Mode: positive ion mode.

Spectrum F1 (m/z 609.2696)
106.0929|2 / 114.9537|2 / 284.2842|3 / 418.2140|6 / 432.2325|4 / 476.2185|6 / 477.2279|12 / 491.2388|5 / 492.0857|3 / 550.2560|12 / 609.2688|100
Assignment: Tentative composition C35H37N4O6+. Elutes at 420 s.
Peaks:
- 432.2325 C31H30NO+
- 476.2185 C27H30N3O5+
- 477.2279 C30H29N4O2+
- 609.2688 C35H37N4O6+ (precursor)

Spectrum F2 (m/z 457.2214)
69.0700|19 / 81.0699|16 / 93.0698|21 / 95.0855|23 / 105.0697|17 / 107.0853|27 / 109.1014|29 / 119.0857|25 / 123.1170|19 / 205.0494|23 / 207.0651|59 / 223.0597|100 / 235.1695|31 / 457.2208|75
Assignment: Fragments with one fitting formula: 123.1170 C9H15+, 119.0857 C9H11+, 109.1014 C8H13+, 107.0853 C8H11+, 105.0697 C8H9+, 95.0855 C7H11+, 93.0698 C7H9+, 81.0699 C6H9+, 69.0700 C5H9+. Elutes at 423 s.

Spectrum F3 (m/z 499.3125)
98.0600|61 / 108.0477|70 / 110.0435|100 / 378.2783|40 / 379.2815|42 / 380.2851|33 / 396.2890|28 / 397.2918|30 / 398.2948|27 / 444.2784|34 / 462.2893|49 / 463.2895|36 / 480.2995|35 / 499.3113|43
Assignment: Fragments with one fitting formula: 98.0600 C5H8NO+. Elutes at 328 s.

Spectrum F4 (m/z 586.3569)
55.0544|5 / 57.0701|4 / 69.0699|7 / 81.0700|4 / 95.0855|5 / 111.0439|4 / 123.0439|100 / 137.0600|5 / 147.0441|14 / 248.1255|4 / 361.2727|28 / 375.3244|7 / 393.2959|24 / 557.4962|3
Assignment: Fragments with one fitting formula: 137.0600 C8H9O2+, 123.0439 C7H7O2+, 69.0699 C5H9+, 55.0544 C4H7+. Elutes at 462 s.

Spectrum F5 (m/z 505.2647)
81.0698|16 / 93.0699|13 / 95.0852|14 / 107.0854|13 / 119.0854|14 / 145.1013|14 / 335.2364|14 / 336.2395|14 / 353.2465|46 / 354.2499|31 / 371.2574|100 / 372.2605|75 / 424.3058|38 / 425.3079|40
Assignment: Tentative composition C24H42NO8S+. The selected precursor is its M+1 isotope peak. Elutes at 375 s.

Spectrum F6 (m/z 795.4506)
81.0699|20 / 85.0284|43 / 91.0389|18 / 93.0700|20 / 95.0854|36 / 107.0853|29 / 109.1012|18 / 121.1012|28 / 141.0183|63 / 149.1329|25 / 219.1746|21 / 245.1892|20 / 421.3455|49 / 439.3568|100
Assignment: Fragments with one fitting formula: 149.1329 C11H17+, 141.0183 C6H5O4+, 121.1012 C9H13+, 109.1012 C8H13+, 107.0853 C8H11+, 95.0854 C7H11+, 93.0700 C7H9+, 91.0389 C3H7O3+, 85.0284 C4H5O2+, 81.0699 C6H9+. Elutes at 387 s.

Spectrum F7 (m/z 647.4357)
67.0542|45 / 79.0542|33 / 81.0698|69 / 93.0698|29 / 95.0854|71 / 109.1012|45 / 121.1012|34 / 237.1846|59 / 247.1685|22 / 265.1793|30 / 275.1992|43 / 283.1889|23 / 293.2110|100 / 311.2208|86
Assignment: Candidate ion formulas, none certain: C34H63O11+, score 0.79. The first would be C34H62O11 as [M+H]+. Assuming C34H63O11+: peaks explained: 311.2208 C18H31O4+, 293.2110 C18H29O3+, 283.1889 C16H27O4+, 275.1992 C18H27O2+, 265.1793 C16H25O3+, 247.1685 C16H23O2+, 237.1846 C15H25O2+, 121.1012 C9H13+, 109.1012 C8H13+, 95.0854 C7H11+, 93.0698 C7H9+, 81.0698 C6H9+, 79.0542 C6H7+, 67.0542 C5H7+. Elutes at 366 s.

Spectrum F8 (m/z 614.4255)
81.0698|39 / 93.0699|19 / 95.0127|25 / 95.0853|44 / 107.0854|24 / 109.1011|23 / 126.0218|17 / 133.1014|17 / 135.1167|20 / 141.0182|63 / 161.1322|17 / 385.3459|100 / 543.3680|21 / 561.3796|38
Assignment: Ion C33H60NO9+, likely [M+NH4]+ of C33H56O9; structure open. Elutes at 422 s.
Peaks:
- 81.0698 C6H9+
- 93.0699 C7H9+
- 95.0127 C5H3O2+
- 95.0853 C7H11+
- 107.0854 C8H11+
- 109.1011 C8H13+
- 133.1014 C10H13+
- 135.1167 C10H15+
- 141.0182 C6H5O4+
- 161.1322 C12H17+
- 385.3459 C27H45O+
- 543.3680 C33H51O6+ (loss of H9NO3)
- 561.3796 C33H53O7+ (loss of 2 H2O + NH3)

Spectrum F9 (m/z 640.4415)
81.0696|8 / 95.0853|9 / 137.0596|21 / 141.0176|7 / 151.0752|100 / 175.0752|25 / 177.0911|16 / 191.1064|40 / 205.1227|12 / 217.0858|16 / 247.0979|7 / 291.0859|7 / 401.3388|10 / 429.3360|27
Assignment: Candidate ion formulas, none certain: C35H62NO9+, score 0.73. Assuming C35H62NO9+: assigned ions: 429.3360 C28H45O3+, 291.0859 C15H15O6+, 217.0858 C13H13O3+, 205.1227 C13H17O2+, 191.1064 C12H15O2+, 177.0911 C11H13O2+, 175.0752 C11H11O2+, 151.0752 C9H11O2+, 141.0176 C6H5O4+, 137.0596 C8H9O2+, 95.0853 C7H11+, 81.0696 C6H9+. Elutes at 474 s.

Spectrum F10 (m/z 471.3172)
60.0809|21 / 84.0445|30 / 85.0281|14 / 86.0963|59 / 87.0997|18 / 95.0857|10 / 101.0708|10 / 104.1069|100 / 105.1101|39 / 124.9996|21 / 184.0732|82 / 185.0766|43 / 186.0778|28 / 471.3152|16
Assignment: Fragments with one fitting formula: 104.1069 C5H14NO+, 101.0708 C4H9N2O+, 95.0857 C7H11+, 86.0963 C5H12N+, 85.0281 C4H5O2+, 84.0445 C4H6NO+, 60.0809 C3H10N+. Often a marker: 104.1069 (choline), 84.0445 (glutamate or glutamine fragment); isomers are possible. Elutes at 418 s.

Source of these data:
Sample origin: Mus musculus
Acquired on: Q Exactive
Study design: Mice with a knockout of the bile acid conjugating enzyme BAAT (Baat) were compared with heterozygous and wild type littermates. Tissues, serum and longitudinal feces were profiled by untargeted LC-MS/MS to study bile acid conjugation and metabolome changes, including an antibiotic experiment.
Extract: 70% methanol
Material: cecum
Project: BAAT knockout mouse metabolome
Keywords: Mouse, bile acid, BAAT
